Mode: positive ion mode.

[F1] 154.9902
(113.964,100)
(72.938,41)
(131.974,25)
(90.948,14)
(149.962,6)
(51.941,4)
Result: Likely inorganic or metal-containing ion. RT 505 s.

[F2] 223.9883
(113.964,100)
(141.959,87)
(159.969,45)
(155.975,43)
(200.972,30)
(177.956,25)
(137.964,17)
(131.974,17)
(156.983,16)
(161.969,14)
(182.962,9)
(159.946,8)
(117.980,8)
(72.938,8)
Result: Likely inorganic or metal-containing ion. RT 506 s.

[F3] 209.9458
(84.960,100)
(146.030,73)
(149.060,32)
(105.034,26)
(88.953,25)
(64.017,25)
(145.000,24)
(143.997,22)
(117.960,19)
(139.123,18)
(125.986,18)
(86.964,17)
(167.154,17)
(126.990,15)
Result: Likely inorganic or metal-containing ion. This scan alone may not settle the call. RT 508 s.

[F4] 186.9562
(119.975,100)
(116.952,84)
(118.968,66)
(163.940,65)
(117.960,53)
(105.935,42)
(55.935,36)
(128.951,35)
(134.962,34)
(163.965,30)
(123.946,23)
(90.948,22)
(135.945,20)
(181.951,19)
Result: Likely inorganic or metal-containing ion. RT 508 s.

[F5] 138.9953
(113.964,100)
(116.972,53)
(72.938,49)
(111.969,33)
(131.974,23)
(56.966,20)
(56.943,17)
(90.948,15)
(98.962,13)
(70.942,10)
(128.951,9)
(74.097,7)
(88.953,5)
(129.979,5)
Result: Likely inorganic or metal-containing ion. RT 508 s.

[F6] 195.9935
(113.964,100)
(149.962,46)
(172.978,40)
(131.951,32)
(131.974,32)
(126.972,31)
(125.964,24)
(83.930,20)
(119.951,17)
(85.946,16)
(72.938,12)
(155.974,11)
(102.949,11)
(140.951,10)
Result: Likely inorganic or metal-containing ion. RT 509 s.

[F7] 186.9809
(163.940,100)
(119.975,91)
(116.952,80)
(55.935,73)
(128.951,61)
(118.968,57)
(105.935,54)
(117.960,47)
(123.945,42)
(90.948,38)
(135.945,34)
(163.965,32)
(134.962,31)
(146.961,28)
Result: Likely inorganic or metal-containing ion. RT 512 s.

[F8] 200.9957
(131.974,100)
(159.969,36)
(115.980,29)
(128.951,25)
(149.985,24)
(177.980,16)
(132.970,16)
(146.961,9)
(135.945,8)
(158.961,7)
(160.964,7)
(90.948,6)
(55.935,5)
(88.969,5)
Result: Likely inorganic or metal-containing ion. RT 513 s.

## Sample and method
Source: Homo sapiens
Mass spectrometer: Q Exactive
Study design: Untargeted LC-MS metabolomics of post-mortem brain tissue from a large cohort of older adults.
Material: brain tissue
Study: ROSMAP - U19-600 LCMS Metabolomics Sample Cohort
